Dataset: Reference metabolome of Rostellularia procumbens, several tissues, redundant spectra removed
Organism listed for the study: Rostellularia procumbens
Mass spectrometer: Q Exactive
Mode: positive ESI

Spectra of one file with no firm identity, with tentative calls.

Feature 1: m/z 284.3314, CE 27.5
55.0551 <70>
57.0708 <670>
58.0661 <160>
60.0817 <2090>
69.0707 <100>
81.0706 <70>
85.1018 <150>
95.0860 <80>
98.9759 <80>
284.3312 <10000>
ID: [M]+ of C19H42N; a weak lead is cetrimonium, CCCCCCCCCCCCCCCC[N+](C)(C)C or something close to it. The call may need more than this one scan. (p = 0.56).
Structure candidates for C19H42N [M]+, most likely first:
  cetrimonium, CCCCCCCCCCCCCCCC[N+](C)(C)C (0.56)
  something else (0.44)
Assigned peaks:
  284.3312: C19H42N+ (precursor)
  85.1018: C6H13+
  69.0707: C5H9+
  60.0817: C3H10N+
  58.0661: C3H8N+
  57.0708: C4H9+

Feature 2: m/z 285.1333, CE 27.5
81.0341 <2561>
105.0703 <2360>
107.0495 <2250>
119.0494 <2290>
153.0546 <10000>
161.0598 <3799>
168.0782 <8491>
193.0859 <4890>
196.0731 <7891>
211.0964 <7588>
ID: Ion C14H21O6+, likely [M+H]+ of C14H20O6; structure open. (p = 0.90).
Assigned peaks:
  211.0964: C11H15O4+
  196.0731: C10H12O4+•
  193.0859: C11H13O3+
  168.0782: C9H12O3+•
  153.0546: C8H9O3+
  119.0494: C8H7O+
  107.0495: C7H7O+
  105.0703: C8H9+
  81.0341: C5H5O+

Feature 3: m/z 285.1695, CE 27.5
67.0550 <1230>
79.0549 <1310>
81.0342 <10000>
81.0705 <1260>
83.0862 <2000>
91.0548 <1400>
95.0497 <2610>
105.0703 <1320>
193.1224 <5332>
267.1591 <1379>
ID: Ion C15H25O5+, likely [M+H]+ of C15H24O5; structure open. (p = 0.72).
Structure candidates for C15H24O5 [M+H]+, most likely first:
  O=C(CCCCCCCc1ccco1)OCC(O)CO (in silico) (0.11)
  CCC=CCC1C(=O)CCC1CC(=O)OCC(O)CO (0.10)
  something else (0.79)
Assigned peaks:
  267.1591: C15H23O4+
  193.1224: C12H17O2+
  105.0703: C8H9+
  95.0497: C6H7O+
  91.0548: C7H7+
  83.0862: C6H11+
  81.0705: C6H9+
  81.0342: C5H5O+
  79.0549: C6H7+
  67.0550: C5H7+

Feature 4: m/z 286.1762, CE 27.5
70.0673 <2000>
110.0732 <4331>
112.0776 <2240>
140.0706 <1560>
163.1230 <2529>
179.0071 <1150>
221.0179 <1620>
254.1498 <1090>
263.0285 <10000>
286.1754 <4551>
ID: Tentative composition C13H24N3O4+. The call may need more than this one scan. Some main peaks are unassigned, so the spectrum may be mixed.

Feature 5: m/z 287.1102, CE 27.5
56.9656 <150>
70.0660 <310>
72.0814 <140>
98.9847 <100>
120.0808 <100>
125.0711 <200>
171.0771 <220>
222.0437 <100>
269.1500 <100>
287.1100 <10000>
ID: Fragments with one fitting formula: 171.0771 C7H11N2O3+, 125.0711 C6H9N2O+, 120.0808 C8H10N+. Commonly read as 120.0808 (phenylalanine immonium), though other structures fit.

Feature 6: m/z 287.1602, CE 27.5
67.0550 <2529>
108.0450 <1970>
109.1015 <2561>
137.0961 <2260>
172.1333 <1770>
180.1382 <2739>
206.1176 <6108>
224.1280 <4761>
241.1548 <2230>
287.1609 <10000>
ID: Ion C13H23N2O5+, likely [M+H]+ of C13H22N2O5; structure open. (p = 0.90).
Assigned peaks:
  287.1609: C13H23N2O5+ (precursor)
  241.1548: C12H21N2O3+
  224.1280: C12H18NO3+
  206.1176: C12H16NO2+
  180.1382: C11H18NO+
  172.1333: C9H18NO2+
  137.0961: C9H13O+
  109.1015: C8H13+
  108.0450: C6H6NO+
  67.0550: C5H7+

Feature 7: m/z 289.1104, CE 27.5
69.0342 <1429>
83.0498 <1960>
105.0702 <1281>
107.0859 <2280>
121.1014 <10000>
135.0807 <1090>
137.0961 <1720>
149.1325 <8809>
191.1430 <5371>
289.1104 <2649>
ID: Tentative composition C13H21O5S+. (p = 0.81).
Assigned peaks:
  289.1104: C13H21O5S+ (precursor)
  191.1430: C13H19O+
  149.1325: C11H17+
  137.0961: C9H13O+
  135.0807: C9H11O+
  121.1014: C9H13+
  107.0859: C8H11+
  105.0702: C8H9+
  83.0498: C5H7O+
  69.0342: C4H5O+

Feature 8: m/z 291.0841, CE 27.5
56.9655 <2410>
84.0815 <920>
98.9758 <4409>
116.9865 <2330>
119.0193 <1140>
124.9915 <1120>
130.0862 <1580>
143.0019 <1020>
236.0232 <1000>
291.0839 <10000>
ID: Fragments with one fitting formula: 130.0862 C6H12NO2+.

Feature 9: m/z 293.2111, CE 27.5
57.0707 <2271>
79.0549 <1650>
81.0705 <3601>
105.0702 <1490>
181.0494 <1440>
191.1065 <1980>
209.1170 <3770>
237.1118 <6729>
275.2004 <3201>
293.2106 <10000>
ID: The ion is C18H29O3+. (p = 0.95).
Assigned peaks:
  293.2106: C18H29O3+ (precursor)
  275.2004: C18H27O2+
  209.1170: C12H17O3+
  191.1065: C12H15O2+
  105.0702: C8H9+
  81.0705: C6H9+
  79.0549: C6H7+
  57.0707: C4H9+

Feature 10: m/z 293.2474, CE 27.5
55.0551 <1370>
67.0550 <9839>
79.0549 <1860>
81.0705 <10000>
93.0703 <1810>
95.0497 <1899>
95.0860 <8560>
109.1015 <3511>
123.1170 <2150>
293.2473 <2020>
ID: A weak lead: FA 18:3 methyl ester, C19H32O2, [M+H]+. (p = 0.59).
Assigned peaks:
  293.2473: C19H33O2+ (precursor)
  123.1170: C9H15+
  109.1015: C8H13+
  95.0860: C7H11+
  95.0497: C6H7O+
  93.0703: C7H9+
  81.0705: C6H9+
  79.0549: C6H7+
  67.0550: C5H7+
  55.0551: C4H7+

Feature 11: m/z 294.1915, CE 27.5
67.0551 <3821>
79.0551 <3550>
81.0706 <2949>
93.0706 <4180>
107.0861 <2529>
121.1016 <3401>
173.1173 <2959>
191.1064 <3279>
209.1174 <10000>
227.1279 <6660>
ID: Ion C13H28NO6+, likely [M+NH4]+ of C13H24O6; structure open. (p = 0.89).
Assigned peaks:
  227.1279: C12H19O4+
  209.1174: C12H17O3+
  191.1064: C12H15O2+
  173.1173: C9H17O3+
  121.1016: C9H13+
  107.0861: C8H11+
  93.0706: C7H9+
  81.0706: C6H9+
  79.0551: C6H7+
  67.0551: C5H7+

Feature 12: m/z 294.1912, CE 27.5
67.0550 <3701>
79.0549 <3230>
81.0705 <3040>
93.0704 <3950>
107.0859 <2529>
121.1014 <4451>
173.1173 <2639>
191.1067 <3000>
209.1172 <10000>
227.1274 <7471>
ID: Ion C13H28NO6+, likely [M+NH4]+ of C13H24O6; structure open. (p = 0.89).
Assigned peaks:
  227.1274: C12H19O4+
  209.1172: C12H17O3+
  191.1067: C12H15O2+
  173.1173: C9H17O3+
  121.1014: C9H13+
  107.0859: C8H11+
  93.0704: C7H9+
  81.0705: C6H9+
  79.0549: C6H7+
  67.0550: C5H7+

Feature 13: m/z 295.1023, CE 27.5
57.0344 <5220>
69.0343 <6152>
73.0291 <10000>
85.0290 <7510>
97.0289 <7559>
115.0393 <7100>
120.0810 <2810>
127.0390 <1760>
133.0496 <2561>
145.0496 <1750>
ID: Neutral losses: C6H10O5 to 133.0496, C6H12O6 to 115.0393. Fragments with one fitting formula: 145.0496 C6H9O4+, 133.0496 C5H9O4+, 127.0390 C6H7O3+, 115.0393 C5H7O3+, 97.0289 C5H5O2+, 85.0290 C4H5O2+.

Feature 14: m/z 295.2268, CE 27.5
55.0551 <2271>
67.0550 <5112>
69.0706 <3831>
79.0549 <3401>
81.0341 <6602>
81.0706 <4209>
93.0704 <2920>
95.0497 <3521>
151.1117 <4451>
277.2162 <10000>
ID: A weak lead: FA 18:3;O, C18H30O3, [M+H]+. (p = 0.56).
Assigned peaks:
  277.2162: C18H29O2+
  151.1117: C10H15O+
  95.0497: C6H7O+
  93.0704: C7H9+
  81.0706: C6H9+
  81.0341: C5H5O+
  79.0549: C6H7+
  69.0706: C5H9+
  67.0550: C5H7+
  55.0551: C4H7+

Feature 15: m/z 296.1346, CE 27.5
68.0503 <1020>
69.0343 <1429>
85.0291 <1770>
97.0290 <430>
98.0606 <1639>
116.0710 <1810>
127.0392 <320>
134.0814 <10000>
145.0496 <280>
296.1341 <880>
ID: Ion C11H22NO8+, likely [M+H]+ of C11H21NO8; structure open. (p = 0.83).
Structure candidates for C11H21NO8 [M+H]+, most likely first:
  OCC1NCC(OC2OC(CO)C(O)C(O)C2O)C1O (0.13)
  OCC1OC(OCC2NCC(O)C2O)C(O)C(O)C1O (0.09)
  something else (0.78)
Assigned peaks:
  296.1341: C11H22NO8+ (precursor)
  134.0814: C5H12NO3+
  116.0710: C5H10NO2+
  98.0606: C5H8NO+
  97.0290: C5H5O2+
  85.0291: C4H5O2+
  69.0343: C4H5O+
  68.0503: C4H6N+

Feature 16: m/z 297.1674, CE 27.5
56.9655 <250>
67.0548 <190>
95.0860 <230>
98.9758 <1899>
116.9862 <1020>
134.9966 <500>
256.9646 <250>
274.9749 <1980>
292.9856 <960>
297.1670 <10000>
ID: Tentative composition C14H26NaO5+. The call may need more than this one scan.

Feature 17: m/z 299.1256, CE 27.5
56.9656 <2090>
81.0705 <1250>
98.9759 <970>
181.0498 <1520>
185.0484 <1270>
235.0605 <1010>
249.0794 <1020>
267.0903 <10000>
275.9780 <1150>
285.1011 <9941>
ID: No confident match or formula.

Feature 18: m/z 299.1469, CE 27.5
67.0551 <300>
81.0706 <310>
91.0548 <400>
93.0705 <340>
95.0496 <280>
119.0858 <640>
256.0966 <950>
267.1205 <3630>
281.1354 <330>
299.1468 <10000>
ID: Neutral losses: CH4O to 267.1205. Fragments with one fitting formula: 119.0858 C9H11+, 95.0496 C6H7O+, 91.0548 C7H7+. Formula candidates: C19H23OS+ (score 0.09, explains 67%).

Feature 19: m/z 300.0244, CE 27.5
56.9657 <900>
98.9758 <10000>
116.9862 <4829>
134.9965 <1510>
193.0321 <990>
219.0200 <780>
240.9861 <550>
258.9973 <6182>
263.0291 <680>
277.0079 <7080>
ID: Reads as calcium adduct ion (CaC6H14NO10+). (p = 0.62)

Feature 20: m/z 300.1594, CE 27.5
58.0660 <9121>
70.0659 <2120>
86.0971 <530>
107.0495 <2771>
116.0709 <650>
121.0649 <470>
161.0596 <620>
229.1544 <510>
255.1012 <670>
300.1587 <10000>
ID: Likely C[N+]1(C)CCc2cc(O)c(O)cc2C1Cc1ccc(O)cc1 (C18H22NO3, [M]+). (p = 0.72).
Structure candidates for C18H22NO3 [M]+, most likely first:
  C[N+]1(C)CCc2cc(O)c(O)cc2C1Cc1ccc(O)cc1 (0.72)
  something else (0.28)
Assigned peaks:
  300.1587: C18H22NO3+ (precursor)
  255.1012: C16H15O3+
  161.0596: C10H9O2+
  121.0649: C8H9O+
  116.0709: C5H10NO2+
  107.0495: C7H7O+ hydroxybenzyl
  86.0971: C5H12N+
  70.0659: C4H8N+
  58.0660: C3H8N+ dimethyliminium

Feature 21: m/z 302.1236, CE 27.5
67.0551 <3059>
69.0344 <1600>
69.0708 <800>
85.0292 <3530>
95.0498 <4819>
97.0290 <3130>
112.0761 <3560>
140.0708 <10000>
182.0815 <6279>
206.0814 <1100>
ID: Ion C13H20NO7+, likely [M+H]+ of C13H19NO7; structure open. (p = 0.86).
Structure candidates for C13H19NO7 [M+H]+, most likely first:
  CCC1=C(C)C(=O)N(C2OC(CO)C(O)C(O)C2O)C1=O (0.39)
  something else (0.61)
Assigned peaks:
  206.0814: C11H12NO3+
  182.0815: C9H12NO3+
  140.0708: C7H10NO2+
  112.0761: C6H10NO+
  97.0290: C5H5O2+
  95.0498: C6H7O+
  85.0292: C4H5O2+
  69.0708: C5H9+
  69.0344: C4H5O+
  67.0551: C5H7+

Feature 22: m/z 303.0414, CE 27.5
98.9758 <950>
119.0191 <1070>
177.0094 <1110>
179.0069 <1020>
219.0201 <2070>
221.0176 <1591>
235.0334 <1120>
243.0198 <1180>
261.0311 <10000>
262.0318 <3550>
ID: Neutral losses: C2H2O to 261.0311, C2H4O2 to 243.0198.

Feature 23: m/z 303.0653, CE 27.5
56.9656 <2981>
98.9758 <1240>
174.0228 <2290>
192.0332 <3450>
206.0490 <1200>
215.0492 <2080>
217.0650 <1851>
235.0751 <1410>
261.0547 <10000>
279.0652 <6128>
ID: Reads as calcium adduct ion (CaC13H15N2O4+). (p = 0.72)

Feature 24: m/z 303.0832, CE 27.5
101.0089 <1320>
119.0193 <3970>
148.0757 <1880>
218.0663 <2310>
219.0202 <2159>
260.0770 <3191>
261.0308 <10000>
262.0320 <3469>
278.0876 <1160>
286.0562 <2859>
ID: Neutral losses: NH3 to 286.0562, HNCO to 260.0770.

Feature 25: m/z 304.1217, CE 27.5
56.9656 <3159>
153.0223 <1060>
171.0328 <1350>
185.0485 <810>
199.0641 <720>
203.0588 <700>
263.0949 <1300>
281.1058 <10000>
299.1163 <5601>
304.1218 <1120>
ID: Reads as calcium adduct ion (CaC15H22NO3+). (p = 0.71)

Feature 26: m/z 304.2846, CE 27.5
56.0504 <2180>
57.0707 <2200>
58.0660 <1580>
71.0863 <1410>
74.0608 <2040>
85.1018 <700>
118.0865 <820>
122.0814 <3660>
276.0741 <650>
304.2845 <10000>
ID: Ion C17H38NO3+, likely [M+H]+ of C17H37NO3; structure open. (p = 0.79).
Structure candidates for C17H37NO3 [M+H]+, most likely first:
  N,N-bis(2-hydroxyethyl)tridecan-1-amine oxide, CCCCCCCCCCCCC[N+]([O-])(CCO)CCO (0.49)
  something else (0.51)
Assigned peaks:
  304.2845: C17H38NO3+ (precursor)
  122.0814: C4H12NO3+
  118.0865: C5H12NO2+
  85.1018: C6H13+
  74.0608: C3H8NO+
  71.0863: C5H11+
  58.0660: C3H8N+
  57.0707: C4H9+
  56.0504: C3H6N+

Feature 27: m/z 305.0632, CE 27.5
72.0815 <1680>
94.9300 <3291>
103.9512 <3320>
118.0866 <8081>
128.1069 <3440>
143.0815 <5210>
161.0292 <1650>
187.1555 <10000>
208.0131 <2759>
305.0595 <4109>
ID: Fragments with one fitting formula: 143.0815 C6H11N2O2+, 128.1069 C7H14NO+, 118.0866 C5H12NO2+.

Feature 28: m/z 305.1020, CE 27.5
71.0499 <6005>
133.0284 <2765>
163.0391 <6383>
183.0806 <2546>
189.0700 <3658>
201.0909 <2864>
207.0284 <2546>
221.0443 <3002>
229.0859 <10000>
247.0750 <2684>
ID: Ion C16H17O6+, likely [M+H]+ of C16H16O6; structure open. (p = 0.84).
Assigned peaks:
  229.0859: C14H13O3+
  221.0443: C11H9O5+
  207.0284: C10H7O5+
  201.0909: C13H13O2+
  189.0700: C15H9+
  183.0806: C13H11O+
  163.0391: C9H7O3+
  133.0284: C8H5O2+
  71.0499: C4H7O+

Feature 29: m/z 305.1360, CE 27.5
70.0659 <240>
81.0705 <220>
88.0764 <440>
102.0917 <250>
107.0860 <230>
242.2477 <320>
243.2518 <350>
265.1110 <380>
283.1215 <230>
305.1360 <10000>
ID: Fragments with one fitting formula: 107.0860 C8H11+, 102.0917 C5H12NO+.

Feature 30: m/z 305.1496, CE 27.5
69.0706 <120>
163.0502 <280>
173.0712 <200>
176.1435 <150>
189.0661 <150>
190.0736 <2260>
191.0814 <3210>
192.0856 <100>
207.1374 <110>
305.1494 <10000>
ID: Formula candidates: C16H21N2O4+ (score 0.64, explains 79%). The first would be C16H20N2O4 as [M+H]+. Under C16H21N2O4+: peaks explained: 191.0814 C10H11N2O2+, 189.0661 C10H9N2O2+, 176.1435 C12H18N+, 173.0712 C10H9N2O+, 163.0502 C8H7N2O2+.

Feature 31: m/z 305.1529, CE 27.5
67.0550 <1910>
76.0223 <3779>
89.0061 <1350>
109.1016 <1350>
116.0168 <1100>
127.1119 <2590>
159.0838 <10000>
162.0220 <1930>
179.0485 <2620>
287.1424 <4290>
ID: Ion C13H25N2O4S+, likely [M+H]+ of C13H24N2O4S; structure open. (p = 0.88).
Structure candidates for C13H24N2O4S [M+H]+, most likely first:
  CCCCCC(=O)CCSCC(N)C(=O)NCC(=O)O (in silico) (0.22)
  something else (0.78)
Assigned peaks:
  287.1424: C13H23N2O3S+
  179.0485: C5H11N2O3S+
  162.0220: C5H8NO3S+
  159.0838: C8H15OS+
  127.1119: C8H15O+
  116.0168: C4H6NOS+
  109.1016: C8H13+
  89.0061: C3H5OS+
  76.0223: C2H6NS+
  67.0550: C5H7+

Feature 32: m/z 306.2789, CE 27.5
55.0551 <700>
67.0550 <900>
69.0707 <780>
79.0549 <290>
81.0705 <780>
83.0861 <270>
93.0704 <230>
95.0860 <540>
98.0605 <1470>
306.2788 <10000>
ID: Ion C20H36NO+, likely [M+H]+ of C20H35NO; structure open. (p = 0.73).
Structure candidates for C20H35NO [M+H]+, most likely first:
  2-[(8Z,11Z)-heptadeca-8,11-dienyl]-4,5-dihydro-1,3-oxazole, CCCCCC=CCC=CCCCCCCCC1=NCCO1 (0.49)
  something else (0.51)
Assigned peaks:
  306.2788: C20H36NO+ (precursor)
  98.0605: C5H8NO+
  95.0860: C7H11+
  93.0704: C7H9+
  83.0861: C6H11+
  81.0705: C6H9+
  79.0549: C6H7+
  69.0707: C5H9+
  67.0550: C5H7+
  55.0551: C4H7+

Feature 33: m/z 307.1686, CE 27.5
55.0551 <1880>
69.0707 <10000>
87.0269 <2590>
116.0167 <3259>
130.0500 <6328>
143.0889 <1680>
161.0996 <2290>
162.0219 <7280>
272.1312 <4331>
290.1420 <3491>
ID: Ion C13H27N2O4S+, likely [M+H]+ of C13H26N2O4S; structure open. (p = 0.77).
Structure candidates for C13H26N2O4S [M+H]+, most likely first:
  CCCCCCC(O)CSCC(N)C(=O)NCC(=O)O (in silico) (0.12)
  something else (0.88)
Assigned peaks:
  290.1420: C13H24NO4S+
  272.1312: C13H22NO3S+
  162.0219: C5H8NO3S+
  161.0996: C8H17OS+
  143.0889: C8H15S+
  130.0500: C5H8NO3+
  116.0167: C4H6NOS+
  87.0269: C4H7S+
  69.0707: C5H9+
  55.0551: C4H7+

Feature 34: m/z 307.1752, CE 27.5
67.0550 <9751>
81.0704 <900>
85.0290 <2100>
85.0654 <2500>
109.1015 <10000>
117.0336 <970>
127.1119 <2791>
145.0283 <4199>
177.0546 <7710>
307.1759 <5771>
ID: Ion C14H27O7+, likely [M+H]+ of C14H26O7; structure open. (p = 0.77).
Assigned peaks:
  307.1759: C14H27O7+ (precursor)
  145.0283: C9H5O2+
  127.1119: C8H15O+
  117.0336: C8H5O+
  109.1015: C8H13+
  85.0654: C5H9O+
  85.0290: C4H5O2+
  81.0704: C6H9+
  67.0550: C5H7+
